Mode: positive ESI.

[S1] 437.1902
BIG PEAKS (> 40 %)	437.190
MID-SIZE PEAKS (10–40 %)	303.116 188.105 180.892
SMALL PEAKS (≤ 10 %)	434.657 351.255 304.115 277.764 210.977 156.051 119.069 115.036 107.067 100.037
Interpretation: Ion formula probably C24H30NaO6+. This scan alone may not settle the call. RT = 6.1 min

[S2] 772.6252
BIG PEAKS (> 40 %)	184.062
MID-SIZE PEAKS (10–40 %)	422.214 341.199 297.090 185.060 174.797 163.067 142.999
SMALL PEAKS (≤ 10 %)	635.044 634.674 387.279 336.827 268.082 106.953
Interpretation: Ion formula probably C44H87NO7P+. This scan alone may not settle the call. RT = 7.1 min

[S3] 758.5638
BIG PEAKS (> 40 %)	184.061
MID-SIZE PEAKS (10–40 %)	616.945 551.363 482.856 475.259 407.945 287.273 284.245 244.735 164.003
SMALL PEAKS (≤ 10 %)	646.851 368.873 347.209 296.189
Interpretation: Tentatively the lipid PC 34:2 (C42H80NO8P, [M+H]+). This scan alone may not settle the call. RT = 7.4 min.
Annotated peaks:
- 287.273 = C21H35+

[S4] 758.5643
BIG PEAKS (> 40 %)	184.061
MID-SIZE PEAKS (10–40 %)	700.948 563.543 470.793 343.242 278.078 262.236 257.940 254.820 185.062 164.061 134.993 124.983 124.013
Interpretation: Ion formula probably C42H81NO8P+. This scan alone may not settle the call. RT = 7.8 min

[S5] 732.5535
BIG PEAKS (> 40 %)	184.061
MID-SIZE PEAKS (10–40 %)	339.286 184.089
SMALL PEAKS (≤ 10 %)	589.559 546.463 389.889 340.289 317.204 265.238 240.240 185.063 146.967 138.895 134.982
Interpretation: Ion formula probably C40H79NO8P+. RT = 8.5 min.
Annotated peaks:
- 589.559 = C39H73O3+
- 546.463 = C31H65NO4P+

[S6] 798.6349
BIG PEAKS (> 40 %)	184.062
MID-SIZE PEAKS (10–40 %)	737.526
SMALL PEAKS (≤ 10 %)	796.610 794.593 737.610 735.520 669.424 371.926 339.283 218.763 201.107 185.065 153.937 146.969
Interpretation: Ion formula probably C46H89NO7P+. This scan alone may not settle the call. RT = 8.6 min

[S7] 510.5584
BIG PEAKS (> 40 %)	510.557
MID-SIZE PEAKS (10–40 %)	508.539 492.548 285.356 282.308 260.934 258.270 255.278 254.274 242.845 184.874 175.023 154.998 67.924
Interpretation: Ion formula probably C34H72NO+. The call may need more than this one scan. RT = 9.1 min

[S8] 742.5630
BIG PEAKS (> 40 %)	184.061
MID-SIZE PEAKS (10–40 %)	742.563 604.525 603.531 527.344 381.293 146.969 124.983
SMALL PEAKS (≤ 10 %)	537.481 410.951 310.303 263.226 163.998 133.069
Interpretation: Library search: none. No formula scored well. RT = 9.3 min

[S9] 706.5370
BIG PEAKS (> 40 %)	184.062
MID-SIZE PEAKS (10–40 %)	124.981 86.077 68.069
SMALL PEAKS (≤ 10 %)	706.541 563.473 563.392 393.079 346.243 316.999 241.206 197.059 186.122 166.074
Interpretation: Tentatively the lipid PC 30:0 (C38H76NO8P, [M+H]+). This scan alone may not settle the call. RT = 9.5 min.
Annotated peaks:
- 706.541 = precursor
- 197.059 = C13H9O2+

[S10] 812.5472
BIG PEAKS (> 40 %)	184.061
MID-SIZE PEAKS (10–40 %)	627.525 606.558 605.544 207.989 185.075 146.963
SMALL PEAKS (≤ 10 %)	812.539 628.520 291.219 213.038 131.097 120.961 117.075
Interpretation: Ion formula probably C44H79NO10P+. This scan alone may not settle the call. RT = 10.0 min.
Annotated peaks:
- 812.539 = precursor
- 213.038 = C9H9O6+

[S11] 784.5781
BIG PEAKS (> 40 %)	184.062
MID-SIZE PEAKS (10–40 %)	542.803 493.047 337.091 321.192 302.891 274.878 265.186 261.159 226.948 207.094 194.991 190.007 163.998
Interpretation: The ion is C44H83NO8P+. This scan alone may not settle the call. RT = 10.4 min

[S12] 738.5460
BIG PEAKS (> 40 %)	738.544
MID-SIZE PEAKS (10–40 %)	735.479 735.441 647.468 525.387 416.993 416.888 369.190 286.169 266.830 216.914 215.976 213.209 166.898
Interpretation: Ion formula probably C40H77NNaO9+. Another ion of the same compound would help confirm this. RT = 10.7 min

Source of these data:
Organism or sample type: Homo sapiens
Instrument: maXis
Method: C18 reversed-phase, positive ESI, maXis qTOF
Material: sputum
Title: Cross Sectional CF Sputum Samples
